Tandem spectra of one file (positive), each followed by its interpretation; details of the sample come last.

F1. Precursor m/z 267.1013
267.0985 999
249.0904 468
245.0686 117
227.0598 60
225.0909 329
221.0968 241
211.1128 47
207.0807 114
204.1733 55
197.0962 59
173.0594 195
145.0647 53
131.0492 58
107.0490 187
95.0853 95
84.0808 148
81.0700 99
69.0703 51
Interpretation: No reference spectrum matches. Formula: undetermined. Precursor loses H2O to 249.0904, C2H2O to 225.0909, CH2O2 to 221.0968, C2H4O2 to 207.0807. By mass alone: 107.0490 C7H7O+, 95.0853 C7H11+, 84.0808 C5H10N+, 81.0700 C6H9+, 69.0703 C5H9+. Elutes at 3.3 min.

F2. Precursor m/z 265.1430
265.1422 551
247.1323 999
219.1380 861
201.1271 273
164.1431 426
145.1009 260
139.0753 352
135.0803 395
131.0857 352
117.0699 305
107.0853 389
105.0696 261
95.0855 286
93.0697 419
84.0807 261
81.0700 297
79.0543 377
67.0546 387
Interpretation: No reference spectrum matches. Formula: undetermined. Precursor loses H2O to 247.1323, CH2O2 to 219.1380, CH2O2 + H2O to 201.1271. By mass alone: 145.1009 C11H13+, 135.0803 C9H11O+, 131.0857 C10H11+, 117.0699 C9H9+, 107.0853 C8H11+, 105.0696 C8H9+, 95.0855 C7H11+, 93.0697 C7H9+, 84.0807 C5H10N+, 81.0700 C6H9+, 79.0543 C6H7+, 67.0546 C5H7+. Elutes at 3.3 min.

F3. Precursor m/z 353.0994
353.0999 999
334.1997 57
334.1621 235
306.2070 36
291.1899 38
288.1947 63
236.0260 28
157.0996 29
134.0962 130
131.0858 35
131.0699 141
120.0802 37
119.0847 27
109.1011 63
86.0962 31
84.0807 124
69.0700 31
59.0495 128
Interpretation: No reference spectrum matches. Formula: undetermined. By mass alone: 134.0962 C9H12N+, 131.0858 C10H11+, 120.0802 C8H10N+, 119.0847 C9H11+, 109.1011 C8H13+, 86.0962 C5H12N+, 84.0807 C5H10N+, 69.0700 C5H9+, 59.0495 C3H7O+. Elutes at 3.3 min.

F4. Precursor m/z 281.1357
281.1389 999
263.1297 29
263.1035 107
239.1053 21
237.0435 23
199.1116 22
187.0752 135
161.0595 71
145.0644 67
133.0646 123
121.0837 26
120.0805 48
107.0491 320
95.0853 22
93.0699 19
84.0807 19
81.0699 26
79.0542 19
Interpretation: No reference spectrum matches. Formula: undetermined. By mass alone: 120.0805 C8H10N+, 95.0853 C7H11+, 93.0699 C7H9+, 84.0807 C5H10N+, 81.0699 C6H9+, 79.0542 C6H7+. Elutes at 3.3 min.

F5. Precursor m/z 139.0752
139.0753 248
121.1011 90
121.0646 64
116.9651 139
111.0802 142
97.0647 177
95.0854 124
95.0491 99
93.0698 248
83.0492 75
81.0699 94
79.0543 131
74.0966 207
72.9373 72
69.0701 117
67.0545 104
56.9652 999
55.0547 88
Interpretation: The ion is C8H11O2+. Elutes at 3.3 min.

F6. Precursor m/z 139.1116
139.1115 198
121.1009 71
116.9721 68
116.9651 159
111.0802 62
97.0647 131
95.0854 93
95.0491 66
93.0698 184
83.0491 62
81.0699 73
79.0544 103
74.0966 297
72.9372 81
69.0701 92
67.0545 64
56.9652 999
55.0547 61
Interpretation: The ion is C9H15O+. Some main peaks are unassigned, so the spectrum may be mixed. Elutes at 3.3 min.

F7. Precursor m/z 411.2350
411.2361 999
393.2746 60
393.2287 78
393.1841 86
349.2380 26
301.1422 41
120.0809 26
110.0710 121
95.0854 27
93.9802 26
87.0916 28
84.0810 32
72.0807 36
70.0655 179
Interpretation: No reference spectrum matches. Formula: undetermined. By mass alone: 120.0809 C8H10N+, 110.0710 C5H8N3+, 95.0854 C7H11+, 87.0916 C4H11N2+, 84.0810 C5H10N+, 72.0807 C4H10N+, 70.0655 C4H8N+. Elutes at 3.4 min.

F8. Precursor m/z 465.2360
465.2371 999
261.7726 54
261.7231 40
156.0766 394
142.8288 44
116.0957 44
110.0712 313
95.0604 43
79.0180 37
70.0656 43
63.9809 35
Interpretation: Best ion formula, uncertain: C25H34N2NaO5+. This ion alone may not settle the call. Elutes at 3.4 min.

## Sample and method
Organism or sample type: Mus musculus
Acquired on: Q Exactive
Sleep: ad libitum
Time: surgery
Extract: methanol-water (1:1)
Method: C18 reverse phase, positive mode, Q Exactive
Treatment: MV
Latitude and longitude as deposited: 42.06 N, 87.67 W
Material: stool
Strain: C57BL/6N
Study: ONR Primary - Stool
